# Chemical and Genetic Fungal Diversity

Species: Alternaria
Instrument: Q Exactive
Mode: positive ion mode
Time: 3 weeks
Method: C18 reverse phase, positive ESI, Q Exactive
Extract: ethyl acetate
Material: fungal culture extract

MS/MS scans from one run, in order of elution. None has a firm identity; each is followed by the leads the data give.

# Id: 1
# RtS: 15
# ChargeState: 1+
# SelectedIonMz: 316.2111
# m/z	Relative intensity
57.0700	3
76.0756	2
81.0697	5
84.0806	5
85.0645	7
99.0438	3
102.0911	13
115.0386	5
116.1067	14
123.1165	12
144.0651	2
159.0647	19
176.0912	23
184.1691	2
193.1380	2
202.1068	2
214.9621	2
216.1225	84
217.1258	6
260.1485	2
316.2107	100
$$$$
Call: [M+H]+ of C16H29NO5; best candidate, uncertain: COC(=O)CCC(=O)OCCN1C(C)(C)CC(O)CC1(C)C. Confidence 0.64.
Possible structures for C16H29NO5 [M+H]+ (probability): COC(=O)CCC(=O)OCCN1C(C)(C)CC(O)CC1(C)C 64%; C=C(CC(=O)OC)OOCCN1C(C)(C)CC(O)CC1(C)C 6%; COC(=O)CCC(=O)OCCN1C(C)(C)CCC(O)C1(C)C 3%; none of these 27%
Peak assignments: 81.0697 C6H9+; 84.0806 C5H10N+; 85.0645 C5H9O+; 102.0911 C5H12NO+; 115.0386 C5H7O3+; 116.1067 C6H14NO+; 123.1165 C9H15+ (C7H15NO5 lost); 159.0647 C7H11O4+ (C9H19NO lost); 176.0912 C7H14NO4+ (C9H16O lost); 216.1225 C10H18NO4+ (C6H12O lost); 316.2107 C16H30NO5+ precursor

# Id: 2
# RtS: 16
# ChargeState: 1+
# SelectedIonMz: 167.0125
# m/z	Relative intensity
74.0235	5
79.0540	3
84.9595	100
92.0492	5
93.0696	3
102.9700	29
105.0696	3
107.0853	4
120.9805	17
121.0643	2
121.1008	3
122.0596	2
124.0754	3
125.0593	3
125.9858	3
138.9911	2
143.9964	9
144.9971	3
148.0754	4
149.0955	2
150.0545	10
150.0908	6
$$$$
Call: Likely calcium adduct ion: CaC5H7N2O2+. Confidence 0.83.

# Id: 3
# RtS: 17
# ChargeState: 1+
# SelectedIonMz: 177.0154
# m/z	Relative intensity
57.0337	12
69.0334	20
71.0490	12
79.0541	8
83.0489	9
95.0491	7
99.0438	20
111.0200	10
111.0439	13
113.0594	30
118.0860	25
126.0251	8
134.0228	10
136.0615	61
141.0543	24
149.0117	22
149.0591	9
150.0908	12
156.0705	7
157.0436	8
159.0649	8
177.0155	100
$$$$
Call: Fragments with one fitting formula: 69.0334 C4H5O+, 57.0337 C3H5O+.

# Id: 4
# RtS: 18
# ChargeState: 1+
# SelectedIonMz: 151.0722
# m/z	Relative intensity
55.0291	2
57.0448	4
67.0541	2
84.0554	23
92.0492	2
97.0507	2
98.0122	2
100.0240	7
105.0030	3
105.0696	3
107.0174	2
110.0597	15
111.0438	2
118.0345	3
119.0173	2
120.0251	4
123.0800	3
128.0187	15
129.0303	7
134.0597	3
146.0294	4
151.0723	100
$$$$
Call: Tentative composition C7H12NaO2+. Another ion of the same compound would help confirm this.

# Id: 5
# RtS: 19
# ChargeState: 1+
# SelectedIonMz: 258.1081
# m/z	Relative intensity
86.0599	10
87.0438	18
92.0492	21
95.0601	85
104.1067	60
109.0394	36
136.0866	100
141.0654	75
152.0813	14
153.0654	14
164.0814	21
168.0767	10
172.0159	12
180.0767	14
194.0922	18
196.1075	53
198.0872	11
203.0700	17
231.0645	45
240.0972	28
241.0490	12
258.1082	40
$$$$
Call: C10H16N3O5+; most likely C10H15N3O5 as [M+H]+. No structure assigned. Confidence 0.90.
Peak assignments: 86.0599 C4H8NO+ (C6H8N2O4 lost); 87.0438 C4H7O2+ (C6H9N3O3 lost); 92.0492 C6H6N+ (C4H10N2O5 lost); 95.0601 C5H7N2+ (C5H9NO5 lost); 109.0394 C5H5N2O+ (C5H11NO4 lost); 136.0866 C7H10N3+ (C3H6O5 lost); 141.0654 C6H9N2O2+ (C4H7NO3 lost); 152.0813 C7H10N3O+ (C3H6O4 lost); 153.0654 C7H9N2O2+ (C3H7NO3 lost); 164.0814 C8H10N3O+ (C2H6O4 lost); 168.0767 C7H10N3O2+ (C3H6O3 lost); 180.0767 C8H10N3O2+ (C2H6O3 lost); 194.0922 C9H12N3O2+ (CH2O2 + H2O lost); 196.1075 C9H14N3O2+ (CH2O3 lost); 198.0872 C8H12N3O3+ (C2H4O2 lost); 240.0972 C10H14N3O4+ (H2O lost); 258.1082 C10H16N3O5+ precursor

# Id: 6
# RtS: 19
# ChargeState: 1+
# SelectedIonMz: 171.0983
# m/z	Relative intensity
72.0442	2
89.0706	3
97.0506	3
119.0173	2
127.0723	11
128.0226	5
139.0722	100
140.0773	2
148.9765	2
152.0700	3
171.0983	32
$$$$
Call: [M+H]+ of C5H10N6O, probably 2-N-(methoxymethyl)-1,3,5-triazine-2,4,6-triamine, COCNc1nc(N)nc(N)n1. Class: Triazines. Confidence 0.72.
Possible structures for C5H10N6O [M+H]+ (probability): 2-N-(methoxymethyl)-1,3,5-triazine-2,4,6-triamine, COCNc1nc(N)nc(N)n1 72%; none of these 28%

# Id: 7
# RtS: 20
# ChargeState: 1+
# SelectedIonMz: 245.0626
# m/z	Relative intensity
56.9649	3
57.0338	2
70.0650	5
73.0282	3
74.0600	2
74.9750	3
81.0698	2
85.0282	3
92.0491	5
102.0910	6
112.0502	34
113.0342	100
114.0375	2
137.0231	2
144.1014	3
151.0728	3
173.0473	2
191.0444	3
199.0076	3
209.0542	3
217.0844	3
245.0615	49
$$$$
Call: Tentative composition C8H14NaO7+. Another ion of the same compound would help confirm this. Much of the strong signal is not assigned to this ion.

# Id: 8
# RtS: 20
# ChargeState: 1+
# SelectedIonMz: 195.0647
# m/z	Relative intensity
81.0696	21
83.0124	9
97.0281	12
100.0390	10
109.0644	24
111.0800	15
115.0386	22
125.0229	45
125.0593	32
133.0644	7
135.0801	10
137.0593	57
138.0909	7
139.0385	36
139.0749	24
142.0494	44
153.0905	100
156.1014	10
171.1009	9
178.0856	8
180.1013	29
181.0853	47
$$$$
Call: C10H11O4+; most likely C10H10O4 as [M+H]+. No structure assigned. Confidence 0.80.
Peak assignments: 81.0696 C6H9+ (C4H2O4 lost); 83.0124 C4H3O2+ (C6H8O2 lost); 97.0281 C5H5O2+ (C5H6O2 lost); 109.0644 C7H9O+ (C3H2O3 lost); 111.0800 C7H11O+ (C3O3 lost); 115.0386 C5H7O3+ (C5H4O lost); 125.0229 C6H5O3+ (C4H6O lost); 125.0593 C7H9O2+ (C3H2O2 lost); 133.0644 C9H9O+ (CH2O3 lost); 137.0593 C8H9O2+ (C2H2O2 lost); 139.0385 C7H7O3+ (C3H4O lost); 139.0749 C8H11O2+ (C2O2 lost)
